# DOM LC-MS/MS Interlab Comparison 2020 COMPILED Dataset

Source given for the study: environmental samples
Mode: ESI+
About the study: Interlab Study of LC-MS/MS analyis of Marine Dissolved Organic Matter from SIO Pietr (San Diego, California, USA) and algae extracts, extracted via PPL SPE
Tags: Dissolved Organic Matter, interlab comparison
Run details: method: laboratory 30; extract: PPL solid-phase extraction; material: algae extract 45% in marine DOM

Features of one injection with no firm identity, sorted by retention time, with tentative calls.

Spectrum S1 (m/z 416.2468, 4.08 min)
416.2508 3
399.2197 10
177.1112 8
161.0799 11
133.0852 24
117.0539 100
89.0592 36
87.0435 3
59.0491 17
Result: Tentatively COC(=O)COCCOCCOCCOCCOCCOCCOCCO or a related isomer (C17H34O10, [M+NH4]+).
Ranked candidates for C17H34O10 [M+NH4]+: COC(=O)COCCOCCOCCOCCOCCOCCOCCO, p=0.38; something else, p=0.62
Peaks: m/z 59.0491 C3H7O+; m/z 89.0592 C4H9O2+; m/z 117.0539 C5H9O3+; m/z 133.0852 C6H13O3+; m/z 161.0799 C7H13O4+; m/z 177.1112 C8H17O4+; m/z 399.2197 C17H35O10+; m/z 416.2508 C17H38NO10+ precursor

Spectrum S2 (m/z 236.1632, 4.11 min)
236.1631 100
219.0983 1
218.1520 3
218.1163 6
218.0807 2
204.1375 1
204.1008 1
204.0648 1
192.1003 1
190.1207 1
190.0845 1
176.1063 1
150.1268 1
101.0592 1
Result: Tentative composition C14H22NO2+.

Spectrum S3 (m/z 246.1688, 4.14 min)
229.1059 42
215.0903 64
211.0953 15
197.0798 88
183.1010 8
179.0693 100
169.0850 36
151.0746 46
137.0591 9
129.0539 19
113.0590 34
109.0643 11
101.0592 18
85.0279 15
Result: Ion formula C12H24NO4+; adduct and structure open. This scan alone may not settle the call.

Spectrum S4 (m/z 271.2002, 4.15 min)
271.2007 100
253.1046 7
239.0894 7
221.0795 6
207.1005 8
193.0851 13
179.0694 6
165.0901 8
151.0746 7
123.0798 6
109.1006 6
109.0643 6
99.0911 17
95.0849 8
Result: Ion C14H27N2O3+, likely [M+H]+ of C14H26N2O3; structure open. This scan alone may not settle the call.
Peaks: m/z 95.0849 C7H11+; m/z 99.0911 C5H11N2+; m/z 109.0643 C7H9O+; m/z 109.1006 C8H13+; m/z 123.0798 C8H11O+; m/z 271.2007 C14H27N2O3+ precursor

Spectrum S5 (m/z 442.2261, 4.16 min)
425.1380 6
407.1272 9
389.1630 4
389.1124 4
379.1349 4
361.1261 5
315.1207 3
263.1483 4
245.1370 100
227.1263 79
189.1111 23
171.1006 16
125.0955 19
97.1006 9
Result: Tentatively the lipid MGMG 9:1;O2 (C18H32O11, [M+NH4]+).
Peaks: m/z 97.1006 C7H13+; m/z 125.0955 C8H13O+; m/z 171.1006 C9H15O3+; m/z 189.1111 C9H17O4+; m/z 227.1263 C12H19O4+; m/z 245.1370 C12H21O5+

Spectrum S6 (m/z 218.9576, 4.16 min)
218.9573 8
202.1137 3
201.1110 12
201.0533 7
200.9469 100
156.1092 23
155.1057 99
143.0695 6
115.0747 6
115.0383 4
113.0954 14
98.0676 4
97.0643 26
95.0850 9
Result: Losses from the precursor: H2O to 200.9469.

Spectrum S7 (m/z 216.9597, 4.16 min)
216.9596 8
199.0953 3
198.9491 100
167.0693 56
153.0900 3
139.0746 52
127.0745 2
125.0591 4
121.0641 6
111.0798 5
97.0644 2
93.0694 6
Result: Ion C6H6BrN2O2+, likely [M+H]+ of C6H5BrN2O2; structure open. Much of the strong signal is not assigned to this ion.

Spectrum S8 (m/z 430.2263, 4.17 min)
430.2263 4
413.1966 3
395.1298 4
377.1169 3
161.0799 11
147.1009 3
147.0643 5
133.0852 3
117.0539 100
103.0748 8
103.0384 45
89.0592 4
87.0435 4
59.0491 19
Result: [M+NH4]+ of C17H32O11, probably COC(=O)COCCOCCOCCOCCOCCOCCOCC(=O)O.
Ranked candidates for C17H32O11 [M+NH4]+: COC(=O)COCCOCCOCCOCCOCCOCCOCC(=O)O, p=0.73; something else, p=0.27
Peaks: m/z 59.0491 C3H7O+; m/z 87.0435 C4H7O2+; m/z 103.0384 C4H7O3+; m/z 103.0748 C5H11O2+; m/z 117.0539 C5H9O3+; m/z 147.0643 C6H11O4+; m/z 161.0799 C7H13O4+; m/z 430.2263 C17H36NO11+ precursor

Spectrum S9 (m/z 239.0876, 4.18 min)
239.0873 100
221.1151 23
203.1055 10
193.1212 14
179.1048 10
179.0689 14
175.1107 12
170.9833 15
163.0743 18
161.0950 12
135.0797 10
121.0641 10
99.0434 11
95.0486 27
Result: Ion C10H16NaO5+, likely [M+Na]+ of C10H16O5; structure open. This scan alone may not settle the call.
Peaks: m/z 95.0486 C6H7O+; m/z 99.0434 C5H7O2+; m/z 121.0641 C8H9O+; m/z 135.0797 C9H11O+; m/z 163.0743 C10H11O2+; m/z 179.0689 C10H11O3+; m/z 239.0873 C10H16NaO5+ precursor

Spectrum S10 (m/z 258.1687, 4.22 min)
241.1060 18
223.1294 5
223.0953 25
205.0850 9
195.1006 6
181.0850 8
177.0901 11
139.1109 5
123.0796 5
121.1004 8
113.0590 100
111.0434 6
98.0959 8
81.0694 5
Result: Ion C13H24NO4+, likely [M+NH4]+ of C13H20O4; structure open.
Peaks: m/z 81.0694 C6H9+; m/z 111.0434 C6H7O2+; m/z 113.0590 C6H9O2+; m/z 123.0796 C8H11O+; m/z 139.1109 C9H15O+; m/z 177.0901 C11H13O2+; m/z 181.0850 C10H13O3+; m/z 195.1006 C11H15O3+

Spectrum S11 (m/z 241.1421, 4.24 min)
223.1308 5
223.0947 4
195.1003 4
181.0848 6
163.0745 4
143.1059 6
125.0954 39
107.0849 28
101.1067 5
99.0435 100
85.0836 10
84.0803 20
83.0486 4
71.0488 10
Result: Low-mass fragments fit 143.1059 C8H15O2+, 125.0954 C8H13O+, 107.0849 C8H11+, 99.0435 C5H7O2+, 84.0803 C5H10N+, 71.0488 C4H7O+. Commonly read as 84.0803 (lysine or pipecolate immonium), though other structures fit.

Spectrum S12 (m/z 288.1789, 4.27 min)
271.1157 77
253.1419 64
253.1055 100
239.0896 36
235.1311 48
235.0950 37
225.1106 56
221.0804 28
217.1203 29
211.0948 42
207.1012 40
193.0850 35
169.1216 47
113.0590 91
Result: Ion C14H26NO5+, likely [M+H]+ of C14H25NO5; structure open. This scan alone may not settle the call.
Peaks: m/z 113.0590 C6H9O2+; m/z 169.1216 C10H17O2+; m/z 193.0850 C11H13O3+; m/z 207.1012 C12H15O3+; m/z 211.0948 C11H15O4+; m/z 217.1203 C14H17O2+; m/z 225.1106 C12H17O4+; m/z 235.1311 C14H19O3+; m/z 253.1419 C14H21O4+

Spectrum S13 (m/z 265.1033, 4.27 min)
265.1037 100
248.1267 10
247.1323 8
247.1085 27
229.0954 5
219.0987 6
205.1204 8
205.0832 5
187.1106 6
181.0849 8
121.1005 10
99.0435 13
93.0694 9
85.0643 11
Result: Ion C12H18NaO5+, likely [M+Na]+ of C12H18O5; structure open.
Peaks: m/z 85.0643 C5H9O+; m/z 93.0694 C7H9+; m/z 99.0435 C5H7O2+; m/z 181.0849 C10H13O3+; m/z 205.0832 C10H14NaO3+; m/z 219.0987 C11H16NaO3+; m/z 265.1037 C12H18NaO5+ precursor

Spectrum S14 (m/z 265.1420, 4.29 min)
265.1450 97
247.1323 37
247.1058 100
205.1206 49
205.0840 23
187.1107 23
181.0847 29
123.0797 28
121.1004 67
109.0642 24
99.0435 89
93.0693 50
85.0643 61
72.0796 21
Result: Losses from the precursor: H2O to 247.1323, C2H4O2 to 205.1206. Low-mass fragments fit 123.0797 C8H11O+, 109.0642 C7H9O+, 99.0435 C5H7O2+, 93.0693 C7H9+, 85.0643 C5H9O+.

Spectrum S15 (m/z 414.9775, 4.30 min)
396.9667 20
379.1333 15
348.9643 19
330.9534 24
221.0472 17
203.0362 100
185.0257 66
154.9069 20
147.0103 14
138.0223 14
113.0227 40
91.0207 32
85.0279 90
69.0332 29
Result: Losses from the precursor: H2O to 396.9667. Low-mass fragments fit 113.0227 C5H5O3+, 85.0279 C4H5O2+, 69.0332 C4H5O+.

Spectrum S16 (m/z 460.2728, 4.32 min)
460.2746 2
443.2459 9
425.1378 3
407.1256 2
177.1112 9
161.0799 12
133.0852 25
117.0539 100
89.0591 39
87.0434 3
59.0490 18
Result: [M+NH4]+ of C19H38O11, probably COC(=O)COCCOCCOCCOCCOCCOCCOCCOCCO.
Ranked candidates for C19H38O11 [M+NH4]+: COC(=O)COCCOCCOCCOCCOCCOCCOCCOCCO, p=0.73; O=C(O)CCOCCOCCOCCOCCOCCOCCOCCOCCO, p=0.05; something else, p=0.22
Peaks: m/z 59.0490 C3H7O+; m/z 89.0591 C4H9O2+; m/z 117.0539 C5H9O3+; m/z 133.0852 C6H13O3+; m/z 161.0799 C7H13O4+; m/z 177.1112 C8H17O4+; m/z 443.2459 C19H39O11+; m/z 460.2746 C19H42NO11+ precursor

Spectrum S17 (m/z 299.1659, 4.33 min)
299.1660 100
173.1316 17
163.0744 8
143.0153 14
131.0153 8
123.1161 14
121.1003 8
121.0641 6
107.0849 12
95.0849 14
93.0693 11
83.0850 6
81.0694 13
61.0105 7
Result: Tentative composition C16H27O3S+.
Peaks: m/z 61.0105 C2H5S+; m/z 81.0694 C6H9+; m/z 83.0850 C6H11+; m/z 93.0693 C7H9+; m/z 95.0849 C7H11+; m/z 107.0849 C8H11+; m/z 121.0641 C8H9O+; m/z 123.1161 C9H15+; m/z 131.0153 C5H7O2S+; m/z 143.0153 C6H7O2S+; m/z 163.0744 C10H11O2+; m/z 173.1316 C13H17+; m/z 299.1660 C16H27O3S+ precursor

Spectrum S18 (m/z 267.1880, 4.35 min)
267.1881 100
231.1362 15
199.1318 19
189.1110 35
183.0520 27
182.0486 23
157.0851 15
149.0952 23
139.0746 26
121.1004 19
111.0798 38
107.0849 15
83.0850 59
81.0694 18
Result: Low-mass fragments fit 107.0849 C8H11+, 83.0850 C6H11+, 81.0694 C6H9+.

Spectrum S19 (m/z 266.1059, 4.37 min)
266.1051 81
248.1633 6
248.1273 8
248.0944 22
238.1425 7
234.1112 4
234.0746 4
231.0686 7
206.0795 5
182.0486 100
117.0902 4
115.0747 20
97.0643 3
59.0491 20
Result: Ion C11H16N5OS+, likely [M+H]+ of C11H15N5OS; structure open. This scan alone may not settle the call.
Ranked candidates for C11H15N5OS [M+H]+: CSc1nc(NCC=C(C)CO)c2[nH]cnc2n1, p=0.42; something else, p=0.58
Peaks: m/z 59.0491 C3H7O+; m/z 182.0486 C6H8N5S+; m/z 231.0686 C11H11N4S+; m/z 248.0944 C11H14N5S+; m/z 266.1051 C11H16N5OS+ precursor

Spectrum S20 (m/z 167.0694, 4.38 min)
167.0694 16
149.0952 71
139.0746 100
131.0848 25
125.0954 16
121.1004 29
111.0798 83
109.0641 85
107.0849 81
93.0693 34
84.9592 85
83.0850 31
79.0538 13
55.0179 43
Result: Ion C9H11O3+, likely [M+H]+ of C9H10O3; structure open.
Peaks: m/z 55.0179 C3H3O+; m/z 79.0538 C6H7+; m/z 83.0850 C6H11+; m/z 93.0693 C7H9+; m/z 109.0641 C7H9O+; m/z 111.0798 C7H11O+; m/z 139.0746 C8H11O2+; m/z 167.0694 C9H11O3+ precursor

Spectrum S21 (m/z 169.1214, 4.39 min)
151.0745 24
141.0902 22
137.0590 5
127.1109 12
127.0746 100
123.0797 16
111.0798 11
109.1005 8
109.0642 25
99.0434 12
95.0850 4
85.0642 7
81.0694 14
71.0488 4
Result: Ion formula C10H17O2+; adduct and structure open. This scan alone may not settle the call.
Peaks: m/z 71.0488 C4H7O+; m/z 81.0694 C6H9+; m/z 85.0642 C5H9O+; m/z 99.0434 C5H7O2+; m/z 109.0642 C7H9O+; m/z 109.1005 C8H13+; m/z 111.0798 C7H11O+; m/z 123.0797 C8H11O+; m/z 127.0746 C7H11O2+; m/z 127.1109 C8H15O+; m/z 141.0902 C8H13O2+

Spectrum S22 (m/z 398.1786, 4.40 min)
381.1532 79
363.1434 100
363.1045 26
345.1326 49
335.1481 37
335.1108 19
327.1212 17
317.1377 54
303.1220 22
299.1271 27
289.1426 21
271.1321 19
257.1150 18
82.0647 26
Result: Ion formula C19H28NO8+; adduct and structure open.

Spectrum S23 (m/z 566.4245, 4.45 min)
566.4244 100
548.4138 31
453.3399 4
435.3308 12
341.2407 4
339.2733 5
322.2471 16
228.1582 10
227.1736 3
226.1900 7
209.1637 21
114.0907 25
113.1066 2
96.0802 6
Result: [M+H]+ of C30H55N5O5; best candidate, uncertain: O=C1CCCCCNC(=O)CCCCCNC(=O)CCCCCNC(=O)CCCCCNC(=O)CCCCCN1.
Ranked candidates for C30H55N5O5 [M+H]+: O=C1CCCCCNC(=O)CCCCCNC(=O)CCCCCNC(=O)CCCCCNC(=O)CCCCCN1, p=0.58; something else, p=0.42
Peaks: m/z 96.0802 C6H10N+; m/z 113.1066 C6H13N2+; m/z 114.0907 C6H12NO+; m/z 209.1637 C12H21N2O+; m/z 226.1900 C12H24N3O+; m/z 227.1736 C12H23N2O2+; m/z 228.1582 C12H22NO3+; m/z 322.2471 C18H32N3O2+; m/z 339.2733 C18H35N4O2+; m/z 341.2407 C18H33N2O4+; m/z 435.3308 C24H43N4O3+; m/z 453.3399 C24H45N4O4+; m/z 548.4138 C30H54N5O4+; m/z 566.4244 C30H56N5O5+ precursor

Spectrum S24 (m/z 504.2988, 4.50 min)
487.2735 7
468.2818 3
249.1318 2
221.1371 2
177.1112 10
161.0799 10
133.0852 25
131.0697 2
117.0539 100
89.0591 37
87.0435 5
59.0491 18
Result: [M+NH4]+ of C21H42O12, probably COC(=O)COCCOCCOCCOCCOCCOCCOCCOCCOCCO. Likely class: Carboxylic acids and derivatives.
Ranked candidates for C21H42O12 [M+NH4]+: COC(=O)COCCOCCOCCOCCOCCOCCOCCOCCOCCO, p=0.78; something else, p=0.22
Peaks: m/z 59.0491 C3H7O+; m/z 87.0435 C4H7O2+; m/z 89.0591 C4H9O2+; m/z 117.0539 C5H9O3+; m/z 133.0852 C6H13O3+; m/z 161.0799 C7H13O4+; m/z 177.1112 C8H17O4+; m/z 487.2735 C21H43O12+

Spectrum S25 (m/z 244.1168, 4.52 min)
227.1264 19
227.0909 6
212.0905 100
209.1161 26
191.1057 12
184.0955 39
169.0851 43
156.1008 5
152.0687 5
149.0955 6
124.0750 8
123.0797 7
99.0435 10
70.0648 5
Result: Ion C11H18NO5+, likely [M+H]+ of C11H17NO5; structure open.
Peaks: m/z 70.0648 C4H8N+; m/z 99.0435 C5H7O2+; m/z 123.0797 C8H11O+; m/z 124.0750 C7H10NO+; m/z 149.0955 C10H13O+; m/z 156.1008 C8H14NO2+; m/z 169.0851 C9H13O3+; m/z 184.0955 C9H14NO3+; m/z 212.0905 C10H14NO4+; m/z 227.0909 C11H15O5+

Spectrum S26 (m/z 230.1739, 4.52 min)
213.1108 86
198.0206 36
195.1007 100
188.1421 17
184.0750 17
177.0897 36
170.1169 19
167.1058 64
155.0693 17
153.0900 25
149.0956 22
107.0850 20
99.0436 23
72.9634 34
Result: Ion C12H24NO3+, likely [M+NH4]+ of C12H20O3; structure open.

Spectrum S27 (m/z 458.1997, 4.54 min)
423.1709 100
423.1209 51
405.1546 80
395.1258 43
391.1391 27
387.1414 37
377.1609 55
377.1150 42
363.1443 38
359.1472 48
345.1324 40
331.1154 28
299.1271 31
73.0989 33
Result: Ion formula C21H32NO10+; adduct and structure open. This scan alone may not settle the call.

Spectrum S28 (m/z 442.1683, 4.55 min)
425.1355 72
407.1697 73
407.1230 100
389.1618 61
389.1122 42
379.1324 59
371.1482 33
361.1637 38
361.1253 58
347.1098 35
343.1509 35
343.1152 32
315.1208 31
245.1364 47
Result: Ion C20H28NO10+, likely [M+NH4]+ of C20H24O10; structure open.
Peaks: m/z 245.1364 C12H21O5+; m/z 315.1208 C18H19O5+; m/z 343.1152 C19H19O6+; m/z 347.1098 C18H19O7+; m/z 361.1253 C19H21O7+

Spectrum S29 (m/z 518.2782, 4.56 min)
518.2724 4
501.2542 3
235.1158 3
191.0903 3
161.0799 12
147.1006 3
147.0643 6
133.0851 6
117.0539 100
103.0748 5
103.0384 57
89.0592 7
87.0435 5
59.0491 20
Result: [M+NH4]+ of C21H40O13; best candidate, uncertain: COC(=O)COCCOCCOCCOCCOCCOCCOCCOCCOCC(=O)O.
Ranked candidates for C21H40O13 [M+NH4]+: COC(=O)COCCOCCOCCOCCOCCOCCOCCOCCOCC(=O)O, p=0.66; something else, p=0.34
Peaks: m/z 59.0491 C3H7O+; m/z 87.0435 C4H7O2+; m/z 89.0592 C4H9O2+; m/z 103.0384 C4H7O3+; m/z 103.0748 C5H11O2+; m/z 117.0539 C5H9O3+; m/z 133.0851 C6H13O3+; m/z 147.0643 C6H11O4+; m/z 161.0799 C7H13O4+; m/z 518.2724 C21H44NO13+ precursor
